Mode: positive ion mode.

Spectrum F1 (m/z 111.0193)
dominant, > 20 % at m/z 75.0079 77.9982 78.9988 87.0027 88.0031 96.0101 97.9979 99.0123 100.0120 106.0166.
No formula scored well. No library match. tR 432 s.

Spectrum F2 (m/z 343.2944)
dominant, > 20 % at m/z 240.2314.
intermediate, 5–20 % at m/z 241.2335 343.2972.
Composition C19H39N2O3+; not identified further. A better scan would help confirm this. tR 403 s.
Peak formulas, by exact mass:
343.2972 = precursor
240.2314 = C15H30NO+

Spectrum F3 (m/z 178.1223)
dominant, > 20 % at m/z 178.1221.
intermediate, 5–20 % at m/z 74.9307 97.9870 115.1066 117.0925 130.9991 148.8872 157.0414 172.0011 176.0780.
Composition C11H16NO+; not identified further. A better scan would help confirm this. tR 414 s.

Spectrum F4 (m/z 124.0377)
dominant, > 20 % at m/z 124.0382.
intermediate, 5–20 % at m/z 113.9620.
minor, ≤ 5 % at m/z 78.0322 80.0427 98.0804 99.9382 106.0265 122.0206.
Mass differences fit H2O to 106.0265, CH2O2 to 78.0322. No formula scored well. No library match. tR 411 s.

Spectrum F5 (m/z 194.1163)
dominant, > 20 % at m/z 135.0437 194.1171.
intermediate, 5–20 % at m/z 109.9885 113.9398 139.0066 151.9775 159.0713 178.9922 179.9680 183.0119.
Ion formula probably C11H16NO2+. A better scan would help confirm this. tR 472 s.

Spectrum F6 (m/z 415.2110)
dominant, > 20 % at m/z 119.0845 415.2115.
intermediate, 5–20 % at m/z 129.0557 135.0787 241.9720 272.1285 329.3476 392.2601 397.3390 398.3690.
Ion formula probably C24H31O6+. A better scan would help confirm this. tR 481 s.
Peak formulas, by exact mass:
415.2115 = precursor
119.0845 = C9H11+

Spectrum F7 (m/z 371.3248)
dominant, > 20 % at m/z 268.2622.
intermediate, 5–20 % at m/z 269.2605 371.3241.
Ion formula probably C21H43N2O3+. A better scan would help confirm this. tR 452 s.
Peak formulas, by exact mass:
371.3241 = precursor
268.2622 = C17H34NO+

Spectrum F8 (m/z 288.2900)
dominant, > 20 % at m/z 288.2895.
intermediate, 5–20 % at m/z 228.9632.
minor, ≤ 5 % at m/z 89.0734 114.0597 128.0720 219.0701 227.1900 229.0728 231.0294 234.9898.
Ion formula probably C17H38NO2+. A better scan would help confirm this. tR 415 s.

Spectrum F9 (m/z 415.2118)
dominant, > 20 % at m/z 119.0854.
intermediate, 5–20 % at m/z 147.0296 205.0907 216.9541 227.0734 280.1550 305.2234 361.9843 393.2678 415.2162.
Ion formula probably C24H31O6+. tR 482 s.
Peak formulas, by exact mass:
119.0854 = C9H11+

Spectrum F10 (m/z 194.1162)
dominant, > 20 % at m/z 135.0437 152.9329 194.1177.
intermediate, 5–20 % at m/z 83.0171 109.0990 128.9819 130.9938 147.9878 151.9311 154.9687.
Composition C11H16NO2+; not identified further. A better scan would help confirm this. tR 456 s.

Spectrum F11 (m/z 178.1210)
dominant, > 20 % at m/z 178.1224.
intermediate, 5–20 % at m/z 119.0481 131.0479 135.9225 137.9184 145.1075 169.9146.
Ion formula probably C11H16NO+. A better scan would help confirm this. tR 481 s.

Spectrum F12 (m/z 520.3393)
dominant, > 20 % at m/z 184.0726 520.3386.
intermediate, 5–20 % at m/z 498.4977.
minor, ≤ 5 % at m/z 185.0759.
Composition C26H51NO7P+; not identified further. A better scan would help confirm this. tR 484 s.
Peak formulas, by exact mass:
520.3386 = precursor
184.0726 = C5H15NO4P+

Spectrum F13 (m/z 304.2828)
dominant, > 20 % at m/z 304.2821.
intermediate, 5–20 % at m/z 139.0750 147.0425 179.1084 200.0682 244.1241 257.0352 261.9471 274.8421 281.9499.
Ion formula probably C17H38NO3+. A better scan would help confirm this. tR 428 s.

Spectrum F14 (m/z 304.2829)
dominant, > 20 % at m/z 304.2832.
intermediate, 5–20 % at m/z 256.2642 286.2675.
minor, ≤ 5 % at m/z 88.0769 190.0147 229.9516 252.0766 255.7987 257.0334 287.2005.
Ion formula probably C17H38NO3+. A better scan would help confirm this. tR 437 s.

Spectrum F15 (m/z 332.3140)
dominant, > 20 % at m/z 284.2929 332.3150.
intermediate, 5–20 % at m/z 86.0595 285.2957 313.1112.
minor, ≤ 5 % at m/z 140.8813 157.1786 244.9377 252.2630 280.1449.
Ion formula probably C19H42NO3+. A better scan would help confirm this. tR 483 s.
Peak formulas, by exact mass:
332.3150 = precursor
284.2929 = C18H38NO+
86.0595 = C4H8NO+

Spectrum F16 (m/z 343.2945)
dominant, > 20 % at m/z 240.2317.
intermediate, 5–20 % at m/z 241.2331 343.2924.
Ion formula probably C19H39N2O3+. tR 405 s.
Peak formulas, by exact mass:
343.2924 = precursor
240.2317 = C15H30NO+

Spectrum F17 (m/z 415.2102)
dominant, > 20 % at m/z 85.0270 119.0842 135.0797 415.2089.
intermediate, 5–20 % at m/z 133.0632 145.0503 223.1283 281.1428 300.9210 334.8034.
Ion C24H31O6+, likely [M+H]+ of C24H30O6; structure open. tR 474 s.
Peak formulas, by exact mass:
415.2089 = precursor
135.0797 = C9H11O+
133.0632 = C9H9O+
119.0842 = C9H11+
85.0270 = C4H5O2+
Ranked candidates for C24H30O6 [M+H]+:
0.12 Dimethyldibenzylidene sorbitol, Cc1ccc(C2OC3COC(c4ccc(C)c(C)c4)OC3C(C(O)CO)O2)cc1C
0.10 CCc1ccc(C2OC3COC(c4ccc(CC)cc4)OC3C(C(O)CO)O2)cc1
0.04 Cc1ccc(C2OC3COC(c4ccc(C)cc4C)OC3C(C(O)CO)O2)c(C)c1
0.74 none of these

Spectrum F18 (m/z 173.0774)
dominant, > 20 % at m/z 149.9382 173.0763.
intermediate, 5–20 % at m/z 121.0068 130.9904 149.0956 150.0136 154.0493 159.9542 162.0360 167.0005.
No formula scored well. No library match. tR 414 s.

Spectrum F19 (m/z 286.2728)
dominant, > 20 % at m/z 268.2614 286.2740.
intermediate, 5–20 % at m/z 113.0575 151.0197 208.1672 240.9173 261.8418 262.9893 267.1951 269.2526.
Composition C17H36NO2+; not identified further. tR 441 s.

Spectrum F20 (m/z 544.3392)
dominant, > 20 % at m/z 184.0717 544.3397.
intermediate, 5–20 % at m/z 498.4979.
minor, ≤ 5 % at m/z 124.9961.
Ion C28H51NO7P+, likely [M+H]+ of C28H50NO7P; structure open. A better scan would help confirm this. tR 486 s.
Peak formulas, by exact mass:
544.3397 = precursor
184.0717 = C5H15NO4P+

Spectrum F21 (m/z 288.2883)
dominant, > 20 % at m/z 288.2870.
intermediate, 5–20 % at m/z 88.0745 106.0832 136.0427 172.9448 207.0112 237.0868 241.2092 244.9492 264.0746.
Ion formula probably C17H38NO2+. tR 407 s.

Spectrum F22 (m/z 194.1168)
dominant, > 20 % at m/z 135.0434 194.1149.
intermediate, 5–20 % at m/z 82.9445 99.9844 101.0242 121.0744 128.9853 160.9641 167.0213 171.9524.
Ion formula probably C11H16NO2+. tR 412 s.

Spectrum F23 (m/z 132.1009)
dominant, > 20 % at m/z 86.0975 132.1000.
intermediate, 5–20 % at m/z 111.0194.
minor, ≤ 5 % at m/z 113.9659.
Composition C6H14NO2+; not identified further. A better scan would help confirm this. tR 432 s.

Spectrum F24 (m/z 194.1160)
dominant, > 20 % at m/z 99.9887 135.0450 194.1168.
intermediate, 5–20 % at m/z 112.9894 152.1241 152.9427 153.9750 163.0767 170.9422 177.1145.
Ion formula probably C11H16NO2+. A better scan would help confirm this. tR 412 s.

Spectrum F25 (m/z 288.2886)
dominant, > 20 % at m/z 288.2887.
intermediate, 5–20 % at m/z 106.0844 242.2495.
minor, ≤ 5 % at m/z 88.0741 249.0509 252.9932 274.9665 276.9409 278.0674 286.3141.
Ion formula probably C17H38NO2+. tR 412 s.

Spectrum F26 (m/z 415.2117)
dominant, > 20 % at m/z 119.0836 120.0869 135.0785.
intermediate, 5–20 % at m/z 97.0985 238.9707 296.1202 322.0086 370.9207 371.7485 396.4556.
Ion formula probably C24H31O6+. Much of the strong signal is not assigned to this ion. tR 447 s.

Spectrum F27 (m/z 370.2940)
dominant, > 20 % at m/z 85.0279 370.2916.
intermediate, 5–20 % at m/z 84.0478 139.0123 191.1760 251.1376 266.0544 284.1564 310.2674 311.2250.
Composition C21H40NO4+; not identified further. tR 449 s.

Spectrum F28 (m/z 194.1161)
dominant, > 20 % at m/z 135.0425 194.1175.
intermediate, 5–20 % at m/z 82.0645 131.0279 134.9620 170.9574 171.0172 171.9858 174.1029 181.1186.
Ion formula probably C11H16NO2+. A better scan would help confirm this. tR 449 s.

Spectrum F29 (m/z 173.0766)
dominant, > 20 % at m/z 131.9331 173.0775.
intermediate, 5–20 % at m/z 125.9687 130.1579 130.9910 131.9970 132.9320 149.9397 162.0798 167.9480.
No formula scored well. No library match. tR 388 s.

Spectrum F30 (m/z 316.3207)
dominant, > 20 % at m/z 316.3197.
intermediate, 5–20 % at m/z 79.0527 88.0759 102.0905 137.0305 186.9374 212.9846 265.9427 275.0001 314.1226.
Ion formula probably C19H42NO2+. tR 459 s.

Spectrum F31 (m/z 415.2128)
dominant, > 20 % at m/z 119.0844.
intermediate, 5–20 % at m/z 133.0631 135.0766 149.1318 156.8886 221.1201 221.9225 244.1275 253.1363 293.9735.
Ion formula probably C24H31O6+. A better scan would help confirm this. Much of the strong signal is not assigned to this ion. tR 483 s.

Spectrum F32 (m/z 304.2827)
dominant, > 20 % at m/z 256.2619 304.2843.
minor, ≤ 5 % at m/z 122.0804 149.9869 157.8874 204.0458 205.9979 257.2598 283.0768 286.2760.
Ion formula probably C17H38NO3+. A better scan would help confirm this. tR 434 s.
Peak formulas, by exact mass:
304.2843 = precursor
256.2619 = C16H34NO+
122.0804 = C4H12NO3+

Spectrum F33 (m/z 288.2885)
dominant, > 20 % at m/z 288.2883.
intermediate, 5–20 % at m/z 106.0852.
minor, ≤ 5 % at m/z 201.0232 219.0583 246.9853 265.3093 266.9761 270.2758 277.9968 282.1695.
Composition C17H38NO2+; not identified further. tR 413 s.

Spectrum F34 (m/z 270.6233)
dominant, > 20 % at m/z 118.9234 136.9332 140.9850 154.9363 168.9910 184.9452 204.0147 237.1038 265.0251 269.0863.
Reads as inorganic or metal-containing ion. tR 484 s.

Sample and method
Sample origin: Mus musculus
MS platform: Bruker impact HD (Q-TOF)
Time: embryonic day 15.5
Project: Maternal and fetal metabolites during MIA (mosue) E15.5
Tags: pregnancy, microbiome, fetomaternal, E15.5
MassIVE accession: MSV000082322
